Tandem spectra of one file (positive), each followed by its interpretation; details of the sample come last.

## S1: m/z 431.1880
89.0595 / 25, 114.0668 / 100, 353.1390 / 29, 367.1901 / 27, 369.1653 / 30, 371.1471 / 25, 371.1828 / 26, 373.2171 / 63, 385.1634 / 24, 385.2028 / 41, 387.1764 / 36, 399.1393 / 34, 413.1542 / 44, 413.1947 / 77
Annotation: Mass differences fit C6H6 to 353.1390. Low-mass fragments fit 89.0595 C4H9O2+. No formula scored well. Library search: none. Eluted at 363 s.

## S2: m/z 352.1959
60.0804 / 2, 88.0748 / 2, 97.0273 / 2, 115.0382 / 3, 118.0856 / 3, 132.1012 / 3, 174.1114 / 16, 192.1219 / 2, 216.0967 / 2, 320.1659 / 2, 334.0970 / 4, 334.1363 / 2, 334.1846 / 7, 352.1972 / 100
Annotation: Mass differences fit H2O to 334.1846. Tentative formulas, best first: C15H30NO8+ (73% of fragment height). If C15H30NO8+: assigned ions: 334.1846 C15H28NO7+, 174.1114 C8H16NO3+. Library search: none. Eluted at 53 s.

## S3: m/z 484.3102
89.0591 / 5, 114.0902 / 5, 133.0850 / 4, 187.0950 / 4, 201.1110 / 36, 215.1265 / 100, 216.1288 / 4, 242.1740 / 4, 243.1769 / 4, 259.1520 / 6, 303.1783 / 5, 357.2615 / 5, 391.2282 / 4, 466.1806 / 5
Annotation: Ion formula probably C22H46NO10+. This spectrum alone may not be enough to confirm it. Confidence 0.67. Eluted at 346 s.

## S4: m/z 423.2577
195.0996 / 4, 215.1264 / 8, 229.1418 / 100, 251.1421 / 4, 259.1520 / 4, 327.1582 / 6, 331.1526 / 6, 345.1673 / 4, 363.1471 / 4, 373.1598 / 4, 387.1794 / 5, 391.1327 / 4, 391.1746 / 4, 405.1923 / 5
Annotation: Ion formula probably C20H39O9+. Confidence 0.84. Eluted at 415 s.

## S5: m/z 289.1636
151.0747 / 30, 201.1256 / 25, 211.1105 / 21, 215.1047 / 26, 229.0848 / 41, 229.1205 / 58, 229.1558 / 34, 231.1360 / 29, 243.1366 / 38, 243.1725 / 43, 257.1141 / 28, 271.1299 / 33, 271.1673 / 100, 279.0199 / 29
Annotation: Ion formula probably C14H25O6+. This spectrum alone may not be enough to confirm it. Eluted at 470 s.

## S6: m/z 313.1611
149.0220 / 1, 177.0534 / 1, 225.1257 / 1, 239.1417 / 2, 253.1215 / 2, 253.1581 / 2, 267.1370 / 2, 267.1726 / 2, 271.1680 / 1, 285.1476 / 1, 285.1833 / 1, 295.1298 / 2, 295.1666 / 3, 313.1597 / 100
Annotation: No formula scored well. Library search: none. Eluted at 463 s.

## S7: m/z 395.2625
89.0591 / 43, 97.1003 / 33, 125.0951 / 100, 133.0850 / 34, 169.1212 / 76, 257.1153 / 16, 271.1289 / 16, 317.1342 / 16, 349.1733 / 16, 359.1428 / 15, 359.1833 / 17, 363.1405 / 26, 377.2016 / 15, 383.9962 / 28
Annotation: Ion formula probably C19H39O8+. Confidence 0.60. Eluted at 401 s.

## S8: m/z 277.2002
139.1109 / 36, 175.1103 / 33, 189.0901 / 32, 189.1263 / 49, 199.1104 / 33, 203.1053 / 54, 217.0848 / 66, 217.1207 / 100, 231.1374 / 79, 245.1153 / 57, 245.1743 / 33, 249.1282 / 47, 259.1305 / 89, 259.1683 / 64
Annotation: Mass differences fit CH4O to 245.1743. The ion is C14H29O5+. This scan alone may not settle the call. Eluted at 421 s.

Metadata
Source given for the study: environmental samples
MS platform: LTQ Orbitrap Elite
Sample: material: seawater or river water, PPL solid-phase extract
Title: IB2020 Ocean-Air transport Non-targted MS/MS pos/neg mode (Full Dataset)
